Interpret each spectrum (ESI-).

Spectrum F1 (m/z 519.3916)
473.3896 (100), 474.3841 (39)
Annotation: Composition C28H55O8-; not identified further. A better scan would help confirm this. Elutes at 9.2 min.

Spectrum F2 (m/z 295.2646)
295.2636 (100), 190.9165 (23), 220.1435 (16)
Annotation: Composition C19H35O2-; not identified further. A better scan would help confirm this. Elutes at 9.3 min.

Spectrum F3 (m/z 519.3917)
473.3834 (100, C27H53O6- (CH2O2 lost)), 474.3913 (26)
Annotation: Ion formula probably C28H55O8-. Confidence 0.72. Elutes at 9.3 min.

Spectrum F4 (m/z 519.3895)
473.3840 (100, C27H53O6- (CH2O2 lost)), 474.3922 (53)
Annotation: Ion formula probably C28H55O8-. Confidence 0.72. Elutes at 9.3 min.

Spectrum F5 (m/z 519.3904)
473.3867 (100, C27H53O6- (CH2O2 lost)), 474.3905 (57)
Annotation: Ion formula probably C28H55O8-. Confidence 0.72. Elutes at 9.3 min.

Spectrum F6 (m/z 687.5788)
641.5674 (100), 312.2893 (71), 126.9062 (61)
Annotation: Reads as inorganic or metal-containing ion. Confidence 0.80. The spectrum may be mixed. Elutes at 9.4 min.

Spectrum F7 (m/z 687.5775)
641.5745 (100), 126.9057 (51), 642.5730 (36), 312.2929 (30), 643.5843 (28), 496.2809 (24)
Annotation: Reads as inorganic or metal-containing ion. Confidence 0.80. Elutes at 9.4 min.

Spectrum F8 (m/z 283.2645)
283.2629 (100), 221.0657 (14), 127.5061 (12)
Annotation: Composition C18H35O2-; not identified further. A better scan would help confirm this. Elutes at 9.5 min.

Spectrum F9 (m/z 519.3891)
473.3853 (100, C27H53O6- (CH2O2 lost)), 474.3869 (32), 475.3758 (11)
Annotation: Ion formula probably C28H55O8-. Confidence 0.72. Elutes at 9.5 min.

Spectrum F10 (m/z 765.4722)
765.4753 (100), 529.2592 (42, C26H42O9P-), 253.2180 (16, C16H29O2-), 126.9039 (11), 530.2594 (8), 301.2167 (6, C20H29O2-), 763.4679 (5), 161.0995 (4), 254.2208 (4), 701.5465 (4), 227.0287 (3)
Annotation: Ion formula probably C42H70O10P-. Elutes at 9.5 min.

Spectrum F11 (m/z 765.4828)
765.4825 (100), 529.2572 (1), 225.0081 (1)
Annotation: Composition C39H73O12S-; not identified further. A better scan would help confirm this. Elutes at 9.6 min.

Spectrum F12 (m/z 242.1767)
225.1501 (100, C13H21O3- (NH3 lost)), 242.1770 (69, precursor), 112.9861 (49)
Annotation: Ion C13H24NO3-, likely [M-H]- of C13H25NO3; structure open. Confidence 0.86. Elutes at 9.6 min.
Chance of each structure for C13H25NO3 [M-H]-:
  2-amino-4-oxotridecanoic acid, CCCCCCCCCC(=O)CC(N)C(=O)O: 9%
  13-amino-13-oxotridecanoic acid, NC(=O)CCCCCCCCCCCC(=O)O (in silico): 7%
  none of these: 84%

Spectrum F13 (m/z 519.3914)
473.3841 (100, C27H53O6- (CH2O2 lost)), 474.3844 (47), 475.3921 (21)
Annotation: Composition C28H55O8-; not identified further. A better scan would help confirm this. Confidence 0.91. Elutes at 9.6 min.

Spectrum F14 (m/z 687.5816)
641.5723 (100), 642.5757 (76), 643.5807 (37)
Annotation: Reads as inorganic or metal-containing ion. Confidence 0.80. Elutes at 9.6 min.

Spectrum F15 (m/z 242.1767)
225.1505 (100, C13H21O3- (NH3 lost)), 112.9847 (61), 242.1775 (43, precursor), 224.1660 (39, C13H22NO2- (H2O lost)), 226.1524 (20), 181.1590 (19, C12H21O- (CH3NO2 lost))
Annotation: Ion C13H24NO3-, likely [M-H]- of C13H25NO3; structure open. Confidence 0.84. Elutes at 9.6 min.
Chance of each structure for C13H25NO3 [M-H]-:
  2-amino-4-oxotridecanoic acid, CCCCCCCCCC(=O)CC(N)C(=O)O: 9%
  13-amino-13-oxotridecanoic acid, NC(=O)CCCCCCCCCCCC(=O)O (in silico): 7%
  none of these: 84%

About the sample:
Organism: Asparagopsis taxiformis
MS platform: Bruker timsTOF
Run details: time: Fall; extract: crude extract; sampling year: 2022; material: gametophyte thalli; chromatography: Reversed phase; Phenomenex Kinetex C18 (50 x 2.1mm,1.7um); site: Bat galim
Dataset: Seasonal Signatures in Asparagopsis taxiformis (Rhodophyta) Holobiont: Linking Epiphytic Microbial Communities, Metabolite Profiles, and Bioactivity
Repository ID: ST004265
